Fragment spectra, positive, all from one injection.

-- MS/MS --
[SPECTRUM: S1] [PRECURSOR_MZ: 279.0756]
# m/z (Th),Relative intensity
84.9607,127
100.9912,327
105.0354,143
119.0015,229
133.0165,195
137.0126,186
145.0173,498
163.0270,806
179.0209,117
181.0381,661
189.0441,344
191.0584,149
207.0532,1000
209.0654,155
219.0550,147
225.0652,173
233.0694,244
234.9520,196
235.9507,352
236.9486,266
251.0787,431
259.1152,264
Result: Neutral losses: CO to 251.0787, CH2O2 to 233.0694, C2H4O2 to 219.0550, C6H10O4 to 133.0165. It comes off at 0.6 min.

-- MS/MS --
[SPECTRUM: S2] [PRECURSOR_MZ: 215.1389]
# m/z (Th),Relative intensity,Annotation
67.0561,44,C5H7+
69.0713,31,
81.0713,56,C6H9+
84.9609,75,
91.0550,145,C7H7+
93.0720,59,
95.0552,46,
95.0857,112,C7H11+
102.9693,30,
105.0404,50,
109.1009,250,C8H13+
119.0851,60,C9H11+ loss of CH8N2O3
136.1139,71,C9H14N+ loss of CH5NO3
137.0955,182,C9H13O+ loss of CH6N2O2
151.1229,105,C9H15N2+ loss of CH2O2 + H2O
154.1233,1000,C9H16NO+ loss of CH3NO2
155.1246,46,
165.0699,31,
172.1358,71,
197.0146,31,
205.0161,62,
209.0574,36,
Result: Tentative composition C10H19N2O3+. It comes off at 2.9 min.
Candidates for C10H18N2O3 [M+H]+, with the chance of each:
- 0.23 2-[1-[(carbamoylamino)methyl]cyclohexyl]acetic acid, NC(=O)NCC1(CC(=O)O)CCCCC1
- 0.77 something else

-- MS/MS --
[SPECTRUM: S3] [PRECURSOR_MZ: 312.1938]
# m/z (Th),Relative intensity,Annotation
105.0343,476,C7H5O+
107.0862,74,C8H11+
114.0664,197,C4H8N3O+
120.0806,91,C8H10N+
125.0965,73,C8H13O+
149.0607,1000,C9H9O2+
149.0956,107,C10H13O+
151.0396,148,C8H7O3+
179.1190,56,C10H15N2O+
211.0776,57,
247.1805,73,
251.1282,62,C14H19O4+ loss of CH7N3
252.1711,65,C13H22N3O2+ loss of C2H4O2
262.1558,162,C14H20N3O2+ loss of CH6O2
275.1776,83,
276.1738,88,C15H22N3O2+ loss of 2 H2O
280.1669,680,C14H22N3O3+ loss of CH4O
281.1703,87,
293.1884,222,
294.1848,197,C15H24N3O3+ loss of H2O
295.1847,64,
312.1954,217,C15H26N3O4+ precursor
Result: Tentative composition C15H26N3O4+. This spectrum alone may not be enough to confirm it. It comes off at 3.2 min.
Candidates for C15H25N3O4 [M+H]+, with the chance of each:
- 0.36 Val-pro-pro, CC(C)C(N)C(=O)N1CCCC1C(=O)N1CCCC1C(=O)O
- 0.64 something else

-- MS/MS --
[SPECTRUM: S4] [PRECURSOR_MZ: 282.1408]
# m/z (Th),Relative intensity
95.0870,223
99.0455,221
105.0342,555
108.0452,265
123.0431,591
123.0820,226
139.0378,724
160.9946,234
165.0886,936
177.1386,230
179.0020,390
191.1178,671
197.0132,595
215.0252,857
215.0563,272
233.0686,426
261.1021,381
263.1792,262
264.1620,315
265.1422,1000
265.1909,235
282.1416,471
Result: Low-mass fragments fit 95.0870 C7H11+. It comes off at 3.2 min.

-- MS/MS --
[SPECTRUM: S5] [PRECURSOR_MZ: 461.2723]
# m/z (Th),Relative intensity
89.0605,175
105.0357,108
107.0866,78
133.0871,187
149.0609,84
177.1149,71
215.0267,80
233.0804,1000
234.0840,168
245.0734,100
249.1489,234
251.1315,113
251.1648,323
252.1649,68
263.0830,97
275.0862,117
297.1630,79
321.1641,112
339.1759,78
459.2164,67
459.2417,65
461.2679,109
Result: Low-mass fragments fit 107.0866 C8H11+, 89.0605 C4H9O2+. Possible markers: 89.0605 (polyethylene glycol unit). It comes off at 3.8 min.

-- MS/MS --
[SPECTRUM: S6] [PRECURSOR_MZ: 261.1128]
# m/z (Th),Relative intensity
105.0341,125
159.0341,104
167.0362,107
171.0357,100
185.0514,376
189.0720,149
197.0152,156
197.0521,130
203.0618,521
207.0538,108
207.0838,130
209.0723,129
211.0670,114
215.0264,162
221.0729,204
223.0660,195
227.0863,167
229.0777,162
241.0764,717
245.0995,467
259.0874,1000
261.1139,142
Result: Tentative composition C15H17O4+. This scan alone may not settle the call. Some main peaks are unassigned, so the spectrum may be mixed. It comes off at 4.0 min.

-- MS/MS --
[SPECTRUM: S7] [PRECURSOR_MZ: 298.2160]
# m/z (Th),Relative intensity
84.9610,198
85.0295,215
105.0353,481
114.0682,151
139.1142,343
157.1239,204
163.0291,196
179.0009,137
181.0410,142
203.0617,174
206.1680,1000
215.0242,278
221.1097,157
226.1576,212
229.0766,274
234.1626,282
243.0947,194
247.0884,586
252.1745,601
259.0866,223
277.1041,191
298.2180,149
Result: Neutral losses: C2H6O to 252.1745. Low-mass fragments fit 85.0295 C4H5O2+. It comes off at 4.0 min.

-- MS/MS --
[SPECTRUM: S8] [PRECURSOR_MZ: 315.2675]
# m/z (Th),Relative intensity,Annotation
95.0866,23,
105.0343,67,C7H5O+
149.0611,151,C9H9O2+
151.1240,28,
155.1446,143,C10H19O+
212.2029,1000,C13H26NO+
213.2056,118,
Result: Tentatively 2-[3-(decanoylamino)propyl-dimethylazaniumyl]acetate, CCCCCCCCCC(=O)NCCC[N+](C)(C)CC(=O)[O-] (C17H34N2O3, [M+H]+). It comes off at 4.5 min.
Candidates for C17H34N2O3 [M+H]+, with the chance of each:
- 0.52 2-[3-(decanoylamino)propyl-dimethylazaniumyl]acetate, CCCCCCCCCC(=O)NCCC[N+](C)(C)CC(=O)[O-]
- 0.48 something else

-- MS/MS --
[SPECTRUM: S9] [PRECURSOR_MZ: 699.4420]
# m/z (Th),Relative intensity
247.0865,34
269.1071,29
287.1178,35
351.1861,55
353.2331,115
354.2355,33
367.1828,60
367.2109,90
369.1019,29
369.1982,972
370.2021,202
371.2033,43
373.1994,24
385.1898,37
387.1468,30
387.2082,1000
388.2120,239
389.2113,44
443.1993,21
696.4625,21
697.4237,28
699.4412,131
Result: Formula candidates: C41H64O7P+, score 0.10. It comes off at 4.7 min.

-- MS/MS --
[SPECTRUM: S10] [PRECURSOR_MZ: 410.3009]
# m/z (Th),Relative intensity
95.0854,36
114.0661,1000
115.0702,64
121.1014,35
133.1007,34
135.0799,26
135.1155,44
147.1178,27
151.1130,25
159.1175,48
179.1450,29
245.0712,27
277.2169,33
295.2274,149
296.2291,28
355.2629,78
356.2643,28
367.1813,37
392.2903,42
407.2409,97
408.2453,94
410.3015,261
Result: Formula candidates: C22H40N3O4+, score 0.40. It comes off at 5.1 min.

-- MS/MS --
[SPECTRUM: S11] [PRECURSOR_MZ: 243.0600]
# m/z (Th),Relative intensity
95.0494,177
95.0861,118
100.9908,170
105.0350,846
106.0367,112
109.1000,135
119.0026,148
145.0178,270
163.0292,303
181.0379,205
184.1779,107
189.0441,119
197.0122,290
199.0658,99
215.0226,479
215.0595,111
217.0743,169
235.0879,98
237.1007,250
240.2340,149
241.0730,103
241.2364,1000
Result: Unassigned. It comes off at 5.1 min.

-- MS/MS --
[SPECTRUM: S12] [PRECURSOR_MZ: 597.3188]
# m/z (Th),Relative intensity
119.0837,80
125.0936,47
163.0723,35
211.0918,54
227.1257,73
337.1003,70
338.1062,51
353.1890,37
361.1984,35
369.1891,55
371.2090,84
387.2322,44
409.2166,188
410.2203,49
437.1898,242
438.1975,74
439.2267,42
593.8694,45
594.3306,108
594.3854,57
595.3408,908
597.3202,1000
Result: The ion is C29H50NaO11+. This scan alone may not settle the call. It comes off at 5.7 min.

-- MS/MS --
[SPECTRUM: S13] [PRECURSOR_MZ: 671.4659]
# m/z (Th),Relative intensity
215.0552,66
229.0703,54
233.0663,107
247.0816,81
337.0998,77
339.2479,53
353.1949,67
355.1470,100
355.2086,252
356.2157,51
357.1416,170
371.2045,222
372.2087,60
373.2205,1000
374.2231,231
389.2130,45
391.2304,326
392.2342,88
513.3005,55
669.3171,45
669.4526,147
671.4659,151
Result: Formula candidates: C37H68O8P+, score 0.21. It comes off at 6.2 min.

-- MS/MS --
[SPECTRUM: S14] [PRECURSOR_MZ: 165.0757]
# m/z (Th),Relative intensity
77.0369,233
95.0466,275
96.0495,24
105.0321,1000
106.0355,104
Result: Formula candidates: C7H9N4O+, score 0.29. It comes off at 6.7 min.

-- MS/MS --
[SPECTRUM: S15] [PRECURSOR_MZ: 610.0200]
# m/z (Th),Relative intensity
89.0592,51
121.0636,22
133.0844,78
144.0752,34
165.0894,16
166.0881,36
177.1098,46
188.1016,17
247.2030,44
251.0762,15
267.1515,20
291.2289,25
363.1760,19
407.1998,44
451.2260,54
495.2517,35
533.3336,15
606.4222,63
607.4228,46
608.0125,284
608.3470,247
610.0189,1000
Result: Low-mass fragments fit 144.0752 C5H10N3O2+, 89.0592 C4H9O2+. Possible markers: 89.0592 (polyethylene glycol unit). It comes off at 6.8 min.

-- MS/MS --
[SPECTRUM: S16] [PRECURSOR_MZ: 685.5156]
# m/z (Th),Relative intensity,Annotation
85.1023,127,C6H13+
87.0459,72,C4H7O2+
89.0604,518,C4H9O2+
117.0920,76,C6H13O2+
127.1495,68,C9H19+
133.0868,1000,C6H13O3+
177.1133,498,C8H17O4+
183.2122,179,C13H27+
221.1393,116,C10H21O5+
227.2395,70,C15H31O+
340.2228,70,
355.2866,92,C21H39O4+
362.2357,137,
362.7353,73,
384.2478,148,
406.2631,100,
445.2372,89,
472.3031,157,
472.8058,97,
619.4453,215,C33H63O10+ loss of C2H10O2
636.4127,119,
682.4497,99,
Result: C35H73O12+; most likely C35H72O12 as [M+H]+. No structure assigned. Likely class: Organooxygen compounds. It comes off at 7.4 min.
Candidates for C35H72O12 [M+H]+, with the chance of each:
- 0.42 CCCCCCCCCCCCCOCCOCCOCCOCCOCCOCCOCCOCCOCCOCCOCCO
- 0.05 CC(C)CCCCCCCCCCOCCOCCOCCOCCOCCOCCOCCOCCOCCOCCOCCO
- 0.53 something else

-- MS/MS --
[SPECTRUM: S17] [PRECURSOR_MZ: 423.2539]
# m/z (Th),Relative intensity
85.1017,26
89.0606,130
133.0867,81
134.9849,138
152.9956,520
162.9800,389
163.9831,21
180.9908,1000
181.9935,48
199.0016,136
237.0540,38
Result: Formula candidates: C20H40O7P+, score 0.24. Low-mass fragments fit 89.0606 C4H9O2+. It comes off at 7.5 min.

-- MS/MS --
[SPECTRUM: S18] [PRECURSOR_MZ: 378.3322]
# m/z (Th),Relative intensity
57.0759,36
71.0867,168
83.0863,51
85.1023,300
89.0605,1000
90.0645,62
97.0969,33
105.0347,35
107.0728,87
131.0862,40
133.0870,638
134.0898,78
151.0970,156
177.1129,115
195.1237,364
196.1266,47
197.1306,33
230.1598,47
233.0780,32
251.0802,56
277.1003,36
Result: Low-mass fragments fit 89.0605 C4H9O2+, 85.1023 C6H13+, 83.0863 C6H11+, 71.0867 C5H11+. Possible markers: 89.0605 (polyethylene glycol unit). It comes off at 7.5 min.

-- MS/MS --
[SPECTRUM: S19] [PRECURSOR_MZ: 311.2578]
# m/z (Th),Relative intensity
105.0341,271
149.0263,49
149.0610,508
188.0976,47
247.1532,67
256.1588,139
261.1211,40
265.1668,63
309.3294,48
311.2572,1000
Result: Formula candidates: C19H35O3+, score 0.46. It comes off at 7.5 min.

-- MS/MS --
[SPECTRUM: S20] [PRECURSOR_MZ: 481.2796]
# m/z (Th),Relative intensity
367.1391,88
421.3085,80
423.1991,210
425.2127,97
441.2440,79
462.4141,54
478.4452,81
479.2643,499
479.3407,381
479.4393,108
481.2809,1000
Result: Tentative composition C32H37N2O2+. This scan alone may not settle the call. It comes off at 8.2 min.

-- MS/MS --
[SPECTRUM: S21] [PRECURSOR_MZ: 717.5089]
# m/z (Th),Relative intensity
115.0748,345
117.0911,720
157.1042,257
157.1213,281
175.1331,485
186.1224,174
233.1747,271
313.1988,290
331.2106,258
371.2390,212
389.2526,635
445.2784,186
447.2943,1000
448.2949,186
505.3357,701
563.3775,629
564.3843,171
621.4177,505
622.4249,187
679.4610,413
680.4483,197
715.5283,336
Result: Formula candidates: C46H69O6+, score 0.21. It comes off at 9.2 min.

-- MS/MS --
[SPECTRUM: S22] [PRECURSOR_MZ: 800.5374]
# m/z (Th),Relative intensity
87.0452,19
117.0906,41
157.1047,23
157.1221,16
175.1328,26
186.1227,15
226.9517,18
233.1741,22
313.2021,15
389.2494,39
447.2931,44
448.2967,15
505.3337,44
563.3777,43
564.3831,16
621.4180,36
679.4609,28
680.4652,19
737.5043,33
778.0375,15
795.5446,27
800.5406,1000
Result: Low-mass fragments fit 87.0452 C4H7O2+. It comes off at 9.9 min.

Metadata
Species: Homo sapiens
Acquired on: impact
Study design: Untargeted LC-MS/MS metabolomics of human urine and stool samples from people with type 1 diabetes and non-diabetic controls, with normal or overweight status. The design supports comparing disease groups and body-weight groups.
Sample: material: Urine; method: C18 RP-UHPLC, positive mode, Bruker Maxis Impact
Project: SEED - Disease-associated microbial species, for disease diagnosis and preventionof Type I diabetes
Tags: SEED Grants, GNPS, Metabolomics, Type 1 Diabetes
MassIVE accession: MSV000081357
